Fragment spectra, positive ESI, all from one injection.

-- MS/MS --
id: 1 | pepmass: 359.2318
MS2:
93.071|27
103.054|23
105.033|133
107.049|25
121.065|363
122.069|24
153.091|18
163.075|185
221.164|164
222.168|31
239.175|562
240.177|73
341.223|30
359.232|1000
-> Ion C21H31N2O3+, likely [M+H]+ of C21H30N2O3; structure open. (p = 0.71). Observed at 230 s.
Annotated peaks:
  m/z 93.071 C7H9+
  m/z 103.054 C8H7+
  m/z 105.033 C7H5O+
  m/z 107.049 C7H7O+
  m/z 121.065 C8H9O+
  m/z 163.075 C10H11O2+
  m/z 221.164 C13H21N2O+
  m/z 239.175 C13H23N2O2+
  m/z 341.223 C21H29N2O2+ (loss of H2O)
  m/z 359.232 C21H31N2O3+ precursor

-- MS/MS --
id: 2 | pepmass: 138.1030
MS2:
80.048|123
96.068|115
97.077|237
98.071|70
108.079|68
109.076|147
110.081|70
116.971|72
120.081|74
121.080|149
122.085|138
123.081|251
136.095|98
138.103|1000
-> Best ion formula, uncertain: C7H12N3+. (p = 0.75). Observed at 732 s.
Annotated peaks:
  m/z 80.048 C5H6N+ (loss of C2H6N2)
  m/z 97.077 C5H9N2+ (loss of C2H3N)
  m/z 98.071 C4H8N3+ (loss of C3H4)
  m/z 109.076 C6H9N2+ (loss of CH3N)
  m/z 138.103 C7H12N3+ precursor

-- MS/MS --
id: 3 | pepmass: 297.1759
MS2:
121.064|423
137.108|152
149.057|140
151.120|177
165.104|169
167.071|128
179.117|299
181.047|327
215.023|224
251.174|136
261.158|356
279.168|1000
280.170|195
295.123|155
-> Precursor loses H2O to 279.168. By mass alone: 137.108 C8H13N2+. No formula scored well. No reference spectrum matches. Observed at 176 s.

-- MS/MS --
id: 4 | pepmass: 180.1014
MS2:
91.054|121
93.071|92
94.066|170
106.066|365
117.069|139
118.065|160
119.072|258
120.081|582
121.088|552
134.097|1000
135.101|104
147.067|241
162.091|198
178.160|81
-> Ion C10H14NO2+, likely [M+H]+ of C10H13NO2; structure open. This scan alone may not settle the call. (p = 0.81). Observed at 221 s.
Annotated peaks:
  m/z 91.054 C7H7+ (loss of C3H7NO2)
  m/z 93.071 C7H9+ (loss of C3H5NO2)
  m/z 94.066 C6H8N+ (loss of C4H6O2)
  m/z 106.066 C7H8N+ (loss of C3H6O2)
  m/z 117.069 C9H9+ (loss of CH5NO2)
  m/z 118.065 C8H8N+ (loss of C2H6O2)
  m/z 120.081 C8H10N+ (loss of C2H4O2)
  m/z 134.097 C9H12N+ (loss of CH2O2)
  m/z 162.091 C10H12NO+ (loss of H2O)

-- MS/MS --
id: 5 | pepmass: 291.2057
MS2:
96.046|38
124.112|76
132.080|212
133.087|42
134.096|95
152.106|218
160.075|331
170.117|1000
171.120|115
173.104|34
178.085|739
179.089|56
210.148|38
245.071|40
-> Best ion formula, uncertain: C17H27N2O2+. (p = 0.81). Observed at 215 s.
Annotated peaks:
  m/z 124.112 C8H14N+
  m/z 132.080 C9H10N+
  m/z 134.096 C9H12N+
  m/z 152.106 C9H14NO+
  m/z 160.075 C10H10NO+
  m/z 170.117 C9H16NO2+
  m/z 178.085 C10H12NO2+

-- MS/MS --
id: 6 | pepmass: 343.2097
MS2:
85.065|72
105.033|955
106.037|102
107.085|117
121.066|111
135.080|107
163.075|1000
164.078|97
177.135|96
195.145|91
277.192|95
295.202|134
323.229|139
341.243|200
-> No formula scored well. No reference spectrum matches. Observed at 247 s.

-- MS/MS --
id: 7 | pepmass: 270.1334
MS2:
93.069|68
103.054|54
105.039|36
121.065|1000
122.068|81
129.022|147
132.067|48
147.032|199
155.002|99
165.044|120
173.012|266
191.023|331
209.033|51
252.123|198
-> Ion C13H20NO5+, likely [M+H]+ of C13H19NO5; structure open. (p = 0.71). Observed at 27 s.
Annotated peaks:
  m/z 93.069 C7H9+
  m/z 103.054 C8H7+
  m/z 121.065 C8H9O+
  m/z 132.067 C5H10NO3+
  m/z 252.123 C13H18NO4+ (loss of H2O)

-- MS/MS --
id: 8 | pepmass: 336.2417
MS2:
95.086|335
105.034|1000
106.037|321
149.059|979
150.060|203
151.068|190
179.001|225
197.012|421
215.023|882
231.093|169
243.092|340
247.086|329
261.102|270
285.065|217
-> By mass alone: 95.086 C7H11+. No formula scored well. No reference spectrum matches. Observed at 374 s.

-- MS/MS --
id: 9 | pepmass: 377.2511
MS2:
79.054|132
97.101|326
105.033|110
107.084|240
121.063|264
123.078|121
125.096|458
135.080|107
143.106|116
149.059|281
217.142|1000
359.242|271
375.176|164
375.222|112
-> Best ion formula, uncertain: C19H37O7+. Observed at 270 s.
Annotated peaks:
  m/z 79.054 C6H7+
  m/z 97.101 C7H13+
  m/z 105.033 C7H5O+
  m/z 107.084 C8H11+
  m/z 125.096 C8H13O+
  m/z 135.080 C9H11O+
  m/z 143.106 C8H15O2+
  m/z 149.059 C9H9O2+
  m/z 217.142 C11H21O4+
  m/z 359.242 C19H35O6+ (loss of H2O)

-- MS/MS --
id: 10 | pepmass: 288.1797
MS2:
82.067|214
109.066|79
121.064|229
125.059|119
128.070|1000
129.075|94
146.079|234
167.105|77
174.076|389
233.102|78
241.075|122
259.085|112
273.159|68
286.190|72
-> Ion C14H26NO5+, likely [M+H]+ of C14H25NO5; structure open. (p = 0.77). Observed at 175 s.
Annotated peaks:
  m/z 82.067 C5H8N+
  m/z 109.066 C7H9O+
  m/z 121.064 C8H9O+
  m/z 125.059 C7H9O2+
  m/z 128.070 C6H10NO2+
  m/z 167.105 C10H15O2+
  m/z 174.076 C7H12NO4+

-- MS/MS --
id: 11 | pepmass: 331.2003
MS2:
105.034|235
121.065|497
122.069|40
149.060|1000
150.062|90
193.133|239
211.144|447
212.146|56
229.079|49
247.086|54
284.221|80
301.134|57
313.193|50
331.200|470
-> Ion C19H27N2O3+, likely [M+H]+ of C19H26N2O3; structure open. (p = 0.79). Observed at 207 s.
Annotated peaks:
  m/z 105.034 C7H5O+
  m/z 121.065 C8H9O+
  m/z 149.060 C9H9O2+
  m/z 193.133 C11H17N2O+
  m/z 211.144 C11H19N2O2+
  m/z 313.193 C19H25N2O2+ (loss of H2O)
  m/z 331.200 C19H27N2O3+ precursor

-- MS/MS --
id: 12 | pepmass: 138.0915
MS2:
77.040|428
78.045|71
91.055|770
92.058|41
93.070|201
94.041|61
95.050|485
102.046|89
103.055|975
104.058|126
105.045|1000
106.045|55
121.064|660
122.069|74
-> Ion formula C8H12NO+; adduct and structure open. (p = 1.00). Observed at 23 s.
Annotated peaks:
  m/z 77.040 C6H5+ (loss of C2H7NO)
  m/z 91.055 C7H7+ (loss of CH5NO)
  m/z 93.070 C7H9+ (loss of CH3NO)
  m/z 95.050 C6H7O+ (loss of C2H5N)
  m/z 103.055 C8H7+ (loss of H2O + NH3)
  m/z 121.064 C8H9O+ (loss of NH3)

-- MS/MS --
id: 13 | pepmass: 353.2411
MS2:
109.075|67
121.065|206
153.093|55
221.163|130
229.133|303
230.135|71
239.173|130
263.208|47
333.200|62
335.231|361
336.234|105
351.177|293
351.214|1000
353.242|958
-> Best ion formula, uncertain: C19H33N2O4+. This scan alone may not settle the call. Observed at 240 s.

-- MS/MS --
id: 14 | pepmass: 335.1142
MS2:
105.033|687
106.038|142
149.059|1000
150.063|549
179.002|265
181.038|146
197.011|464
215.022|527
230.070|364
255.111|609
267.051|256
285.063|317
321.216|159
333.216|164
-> Probably not a sample metabolite as such: calcium adduct ion, CaC16H23O5+. (p = 0.50). Observed at 226 s.

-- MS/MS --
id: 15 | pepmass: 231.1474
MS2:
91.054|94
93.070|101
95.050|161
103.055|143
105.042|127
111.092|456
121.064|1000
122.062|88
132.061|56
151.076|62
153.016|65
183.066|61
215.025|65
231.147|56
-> By mass alone: 111.092 C6H11N2+, 103.055 C8H7+, 95.050 C6H7O+, 91.054 C7H7+. Tentative formulas, best first: C14H19N2O+, score 0.24. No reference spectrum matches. Observed at 138 s.

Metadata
Organism: Homo sapiens
Acquired on: maXis
Preparation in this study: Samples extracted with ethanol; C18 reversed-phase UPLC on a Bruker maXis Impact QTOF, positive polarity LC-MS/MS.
Method: C18 RP-UPLC maXis Impact positive mode
Clinical group: healthy late preterm infant
Material: feces
